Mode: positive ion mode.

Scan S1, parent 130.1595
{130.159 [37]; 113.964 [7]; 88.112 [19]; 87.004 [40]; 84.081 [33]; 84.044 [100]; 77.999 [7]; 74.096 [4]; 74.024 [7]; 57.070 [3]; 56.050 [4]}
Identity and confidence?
Ion formula C8H20N+; adduct and structure open. Some main peaks are unassigned, so the spectrum may be mixed. Observed at 1.0 min.

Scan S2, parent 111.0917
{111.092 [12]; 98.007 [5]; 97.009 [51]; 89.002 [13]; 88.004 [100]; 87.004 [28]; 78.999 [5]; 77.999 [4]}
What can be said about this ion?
Ion formula C6H11N2+; adduct and structure open. A better scan would help confirm this. Some main peaks are unassigned, so the spectrum may be mixed. Observed at 1.0 min.

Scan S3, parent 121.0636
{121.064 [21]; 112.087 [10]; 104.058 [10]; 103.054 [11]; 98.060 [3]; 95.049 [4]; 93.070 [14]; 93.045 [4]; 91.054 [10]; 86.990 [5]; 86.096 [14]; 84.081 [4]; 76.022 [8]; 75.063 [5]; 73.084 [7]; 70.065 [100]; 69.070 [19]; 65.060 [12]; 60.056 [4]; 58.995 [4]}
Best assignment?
Fragments with one fitting formula: 103.054 C8H7+, 93.070 C7H9+, 91.054 C7H7+, 86.096 C5H12N+, 69.070 C5H9+. Formula: undetermined. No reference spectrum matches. Observed at 1.0 min.

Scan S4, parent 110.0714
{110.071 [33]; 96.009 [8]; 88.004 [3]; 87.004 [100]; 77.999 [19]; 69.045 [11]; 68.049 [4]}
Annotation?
C5H8N3+; most likely C5H7N3 as [M+H]+. No structure assigned. Some main peaks are unassigned, so the spectrum may be mixed. Observed at 1.0 min.

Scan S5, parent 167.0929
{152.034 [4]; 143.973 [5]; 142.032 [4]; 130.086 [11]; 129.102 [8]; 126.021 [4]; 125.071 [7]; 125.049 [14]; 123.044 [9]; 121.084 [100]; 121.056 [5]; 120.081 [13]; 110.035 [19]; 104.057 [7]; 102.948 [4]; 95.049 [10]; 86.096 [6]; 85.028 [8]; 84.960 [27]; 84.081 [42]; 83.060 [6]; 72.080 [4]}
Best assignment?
Best ion formula, uncertain: C7H11N4O+. A better scan would help confirm this. Observed at 1.0 min.

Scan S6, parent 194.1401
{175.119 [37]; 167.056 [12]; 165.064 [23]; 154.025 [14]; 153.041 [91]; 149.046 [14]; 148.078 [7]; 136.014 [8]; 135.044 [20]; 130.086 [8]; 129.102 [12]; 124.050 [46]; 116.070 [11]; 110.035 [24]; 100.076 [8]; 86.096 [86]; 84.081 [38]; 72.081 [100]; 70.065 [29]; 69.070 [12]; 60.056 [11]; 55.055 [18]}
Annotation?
Best ion formula, uncertain: C9H16N5+. A better scan would help confirm this. Observed at 1.1 min.

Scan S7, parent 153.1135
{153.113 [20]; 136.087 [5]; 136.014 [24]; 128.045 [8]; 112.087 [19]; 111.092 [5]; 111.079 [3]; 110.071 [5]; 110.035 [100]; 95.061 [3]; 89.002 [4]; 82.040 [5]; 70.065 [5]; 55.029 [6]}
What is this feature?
Best ion formula, uncertain: C7H13N4+. Observed at 1.0 min.

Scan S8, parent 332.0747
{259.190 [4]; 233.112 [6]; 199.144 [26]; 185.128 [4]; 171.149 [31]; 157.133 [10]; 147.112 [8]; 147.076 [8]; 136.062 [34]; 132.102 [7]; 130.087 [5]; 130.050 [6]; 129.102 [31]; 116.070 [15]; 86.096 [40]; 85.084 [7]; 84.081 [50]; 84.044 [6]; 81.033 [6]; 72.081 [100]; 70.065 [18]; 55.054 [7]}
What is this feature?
Fragments with one fitting formula: 147.112 C6H15N2O2+, 147.076 C5H11N2O3+, 136.062 C5H6N5+, 132.102 C6H14NO2+, 130.087 C6H12NO2+, 130.050 C5H8NO3+, 129.102 C6H13N2O+, 116.070 C5H10NO2+, 86.096 C5H12N+, 84.081 C5H10N+, 84.044 C4H6NO+, 81.033 C5H5O+, 72.081 C4H10N+, 70.065 C4H8N+, 55.054 C4H7+. Formula: undetermined. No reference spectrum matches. Observed at 1.0 min.

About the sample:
Organism or sample type: Mus musculus
Instrument: Q Exactive
Dataset: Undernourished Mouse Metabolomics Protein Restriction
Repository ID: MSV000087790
